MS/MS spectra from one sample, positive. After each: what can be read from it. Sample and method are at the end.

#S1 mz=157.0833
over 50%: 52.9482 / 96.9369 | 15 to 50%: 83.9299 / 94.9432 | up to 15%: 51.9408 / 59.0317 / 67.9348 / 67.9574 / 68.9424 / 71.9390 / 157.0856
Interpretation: Reads as inorganic or metal-containing ion. (p = 0.80).

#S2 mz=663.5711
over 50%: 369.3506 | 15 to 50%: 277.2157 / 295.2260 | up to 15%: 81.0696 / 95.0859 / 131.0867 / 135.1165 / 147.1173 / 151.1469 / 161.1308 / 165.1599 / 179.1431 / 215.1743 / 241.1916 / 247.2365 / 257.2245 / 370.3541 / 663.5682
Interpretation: Ion C45H75O3+, likely [M+H]+ of C45H74O3; structure open. Class: Steroids and steroid derivatives. (p = 0.97).
Assigned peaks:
81.0696: C6H9+
147.1173: C11H15+
179.1431: C12H19O+
277.2157: C18H29O2+
295.2260: C18H31O3+
369.3506: C27H45+
663.5682: C45H75O3+ (precursor)
Candidates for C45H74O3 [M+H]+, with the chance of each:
14% CCCCCc1oc(CCCCCCC(=O)OC2CCC3(C)C(=CCC4C3CCC3(C)C(C(C)CCCC(C)C)CCC43)C2)c(C)c1C
86% something else

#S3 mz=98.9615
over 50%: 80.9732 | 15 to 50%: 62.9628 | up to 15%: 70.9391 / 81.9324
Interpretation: Reads as inorganic or metal-containing ion. (p = 0.80).

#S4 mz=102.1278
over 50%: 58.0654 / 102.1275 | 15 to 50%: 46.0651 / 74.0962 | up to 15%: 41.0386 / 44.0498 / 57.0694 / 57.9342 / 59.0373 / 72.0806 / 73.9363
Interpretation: [M+H]+ of C6H15N, probably Triethylamine, CCN(CC)CC. (p = 0.80).
Assigned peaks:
41.0386: C3H5+ (C3H11N lost)
44.0498: C2H6N+ (C4H10 lost)
46.0651: C2H8N+ (C4H8 lost)
58.0654: C3H8N+ (C3H8 lost)
72.0806: C4H10N+ (C2H6 lost)
74.0962: C4H12N+ (C2H4 lost)
102.1275: C6H16N+ (precursor)
Candidates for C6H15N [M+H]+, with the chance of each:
80% Triethylamine, CCN(CC)CC
20% something else

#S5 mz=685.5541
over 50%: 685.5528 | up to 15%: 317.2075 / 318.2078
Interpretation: Probably CE 18:3;O, C45H74O3, as [M+Na]+. (p = 0.79).
Assigned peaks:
317.2075: C18H30NaO3+
685.5528: C45H74NaO3+ (precursor)

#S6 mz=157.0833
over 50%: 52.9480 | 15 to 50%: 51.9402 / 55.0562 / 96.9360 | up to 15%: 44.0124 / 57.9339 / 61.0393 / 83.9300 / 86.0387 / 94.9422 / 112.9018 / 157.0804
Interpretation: Reads as inorganic or metal-containing ion. (p = 0.80).

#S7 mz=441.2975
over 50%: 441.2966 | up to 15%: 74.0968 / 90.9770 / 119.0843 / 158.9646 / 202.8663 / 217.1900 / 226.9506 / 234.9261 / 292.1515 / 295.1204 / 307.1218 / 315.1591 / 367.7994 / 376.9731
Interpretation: Tentative composition C26H42NaO4+. The call may need more than this one scan.

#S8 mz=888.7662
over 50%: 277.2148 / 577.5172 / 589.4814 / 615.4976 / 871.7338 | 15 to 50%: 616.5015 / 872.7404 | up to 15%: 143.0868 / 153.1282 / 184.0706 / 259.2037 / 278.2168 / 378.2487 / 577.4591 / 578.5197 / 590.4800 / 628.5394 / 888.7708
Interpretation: Ion C55H102NO7+, likely [M+NH4]+ of C55H98O7; structure open. Class: Glycerolipids. (p = 0.98).
Assigned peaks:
277.2148: C18H29O2+
378.2487: C18H36NO7+
577.5172: C37H69O4+
589.4814: C37H65O5+
615.4976: C39H67O5+
871.7338: C55H99O7+ (NH3 lost)
872.7404: C55H100O7+•
888.7708: C55H102NO7+ (precursor)

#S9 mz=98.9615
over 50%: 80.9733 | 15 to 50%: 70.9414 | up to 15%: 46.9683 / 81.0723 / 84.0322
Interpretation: Reads as inorganic or metal-containing ion. (p = 0.80).

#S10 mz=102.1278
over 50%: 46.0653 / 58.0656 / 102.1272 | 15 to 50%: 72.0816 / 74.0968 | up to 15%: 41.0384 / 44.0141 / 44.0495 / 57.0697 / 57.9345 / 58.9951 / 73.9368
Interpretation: [M+H]+ of C6H15N, probably Triethylamine, CCN(CC)CC. Class: Organonitrogen compounds. (p = 0.80).
Assigned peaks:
41.0384: C3H5+ (C3H11N lost)
44.0495: C2H6N+ (C4H10 lost)
46.0653: C2H8N+ (C4H8 lost)
57.0697: C4H9+ (C2H7N lost)
58.0656: C3H8N+ (C3H8 lost)
72.0816: C4H10N+ (C2H6 lost)
74.0968: C4H12N+ (C2H4 lost)
102.1272: C6H16N+ (precursor)
Candidates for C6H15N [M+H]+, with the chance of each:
80% Triethylamine, CCN(CC)CC
20% something else

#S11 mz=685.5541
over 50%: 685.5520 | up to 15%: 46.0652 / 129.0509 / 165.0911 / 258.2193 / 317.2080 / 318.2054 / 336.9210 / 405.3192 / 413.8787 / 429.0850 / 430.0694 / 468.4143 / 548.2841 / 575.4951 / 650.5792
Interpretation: Small ions: 165.0911 C10H13O2+, 46.0652 C2H8N+.

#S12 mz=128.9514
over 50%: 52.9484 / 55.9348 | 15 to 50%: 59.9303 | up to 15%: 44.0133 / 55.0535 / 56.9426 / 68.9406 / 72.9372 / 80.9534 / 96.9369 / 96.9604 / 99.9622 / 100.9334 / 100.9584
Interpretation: Reads as inorganic or metal-containing ion. (p = 0.80).

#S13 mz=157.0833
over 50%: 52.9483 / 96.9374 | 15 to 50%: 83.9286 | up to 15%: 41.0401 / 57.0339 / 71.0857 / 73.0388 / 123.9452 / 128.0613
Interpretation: Reads as inorganic or metal-containing ion. (p = 0.80).

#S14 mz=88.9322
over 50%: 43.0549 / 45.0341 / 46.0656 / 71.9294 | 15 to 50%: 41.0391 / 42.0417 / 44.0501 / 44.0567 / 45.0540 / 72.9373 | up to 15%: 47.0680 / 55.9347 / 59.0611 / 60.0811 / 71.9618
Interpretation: Reads as iron adduct ion (FeHO2+). (p = 0.97).

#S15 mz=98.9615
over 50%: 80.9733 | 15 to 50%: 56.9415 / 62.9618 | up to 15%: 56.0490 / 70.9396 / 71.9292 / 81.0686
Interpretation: Reads as inorganic or metal-containing ion. (p = 0.80).

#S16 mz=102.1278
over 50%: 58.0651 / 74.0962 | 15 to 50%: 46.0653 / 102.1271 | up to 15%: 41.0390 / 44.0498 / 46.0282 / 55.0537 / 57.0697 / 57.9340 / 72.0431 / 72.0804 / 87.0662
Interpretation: [M+H]+ of C6H15N, probably Triethylamine, CCN(CC)CC. Class: Organonitrogen compounds. (p = 0.80).
Assigned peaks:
41.0390: C3H5+ (C3H11N lost)
44.0498: C2H6N+ (C4H10 lost)
46.0653: C2H8N+ (C4H8 lost)
57.0697: C4H9+ (C2H7N lost)
58.0651: C3H8N+ (C3H8 lost)
72.0804: C4H10N+ (C2H6 lost)
74.0962: C4H12N+ (C2H4 lost)
102.1271: C6H16N+ (precursor)
Candidates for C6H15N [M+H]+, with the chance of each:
80% Triethylamine, CCN(CC)CC
20% something else

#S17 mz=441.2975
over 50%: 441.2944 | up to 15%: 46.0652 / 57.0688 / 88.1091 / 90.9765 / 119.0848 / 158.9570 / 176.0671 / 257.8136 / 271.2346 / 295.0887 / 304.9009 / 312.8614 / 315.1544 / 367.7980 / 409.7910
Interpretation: Small ions: 119.0848 C9H11+, 46.0652 C2H8N+.

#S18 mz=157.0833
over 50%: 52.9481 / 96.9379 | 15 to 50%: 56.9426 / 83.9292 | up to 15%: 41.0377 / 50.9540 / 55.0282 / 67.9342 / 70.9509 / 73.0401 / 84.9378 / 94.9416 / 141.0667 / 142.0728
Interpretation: Reads as inorganic or metal-containing ion. (p = 0.80).

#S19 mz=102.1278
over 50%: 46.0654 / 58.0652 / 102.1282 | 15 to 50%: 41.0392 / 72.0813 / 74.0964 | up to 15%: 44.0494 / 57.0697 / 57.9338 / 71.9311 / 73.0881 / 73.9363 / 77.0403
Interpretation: [M+H]+ of C6H15N, probably Triethylamine, CCN(CC)CC. Class: Organonitrogen compounds. (p = 0.80).
Assigned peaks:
41.0392: C3H5+ (C3H11N lost)
44.0494: C2H6N+ (C4H10 lost)
46.0654: C2H8N+ (C4H8 lost)
57.0697: C4H9+ (C2H7N lost)
58.0652: C3H8N+ (C3H8 lost)
72.0813: C4H10N+ (C2H6 lost)
74.0964: C4H12N+ (C2H4 lost)
102.1282: C6H16N+ (precursor)
Candidates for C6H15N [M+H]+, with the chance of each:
80% Triethylamine, CCN(CC)CC
20% something else

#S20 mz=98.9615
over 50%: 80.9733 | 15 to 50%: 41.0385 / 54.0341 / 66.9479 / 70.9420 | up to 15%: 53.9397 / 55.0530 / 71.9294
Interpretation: Reads as inorganic or metal-containing ion. (p = 0.80).

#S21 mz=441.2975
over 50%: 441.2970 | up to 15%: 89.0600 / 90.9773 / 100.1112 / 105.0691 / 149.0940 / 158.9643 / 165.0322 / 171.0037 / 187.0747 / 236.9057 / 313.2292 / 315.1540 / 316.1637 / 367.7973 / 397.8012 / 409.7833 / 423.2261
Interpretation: Tentative composition C26H42NaO4+. The call may need more than this one scan.

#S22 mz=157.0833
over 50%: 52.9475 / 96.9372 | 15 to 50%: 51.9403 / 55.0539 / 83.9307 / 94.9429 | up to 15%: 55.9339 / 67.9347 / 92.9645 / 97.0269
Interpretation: Reads as inorganic or metal-containing ion. (p = 0.80).

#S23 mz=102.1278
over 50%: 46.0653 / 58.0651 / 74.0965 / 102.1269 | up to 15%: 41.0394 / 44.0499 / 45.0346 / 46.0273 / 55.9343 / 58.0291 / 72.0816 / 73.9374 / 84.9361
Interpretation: [M+H]+ of C6H15N, probably Triethylamine, CCN(CC)CC. Class: Organonitrogen compounds. (p = 0.80).
Assigned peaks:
41.0394: C3H5+ (C3H11N lost)
44.0499: C2H6N+ (C4H10 lost)
46.0653: C2H8N+ (C4H8 lost)
58.0651: C3H8N+ (C3H8 lost)
72.0816: C4H10N+ (C2H6 lost)
74.0965: C4H12N+ (C2H4 lost)
102.1269: C6H16N+ (precursor)
Candidates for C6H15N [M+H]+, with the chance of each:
80% Triethylamine, CCN(CC)CC
20% something else

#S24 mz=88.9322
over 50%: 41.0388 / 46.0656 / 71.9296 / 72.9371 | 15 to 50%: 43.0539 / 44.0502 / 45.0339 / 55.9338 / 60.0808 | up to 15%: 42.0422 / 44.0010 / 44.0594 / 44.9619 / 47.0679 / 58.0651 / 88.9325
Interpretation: Reads as iron adduct ion (FeHO2+). (p = 0.97).

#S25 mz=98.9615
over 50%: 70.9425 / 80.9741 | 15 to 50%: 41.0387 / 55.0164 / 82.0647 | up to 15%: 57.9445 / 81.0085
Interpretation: Unknown.

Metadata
Organism: Homo sapiens
MS platform: 6545 Q-TOF LC/MS
Dataset: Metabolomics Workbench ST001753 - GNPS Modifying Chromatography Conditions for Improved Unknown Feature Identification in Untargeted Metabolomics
Tags: GNPS
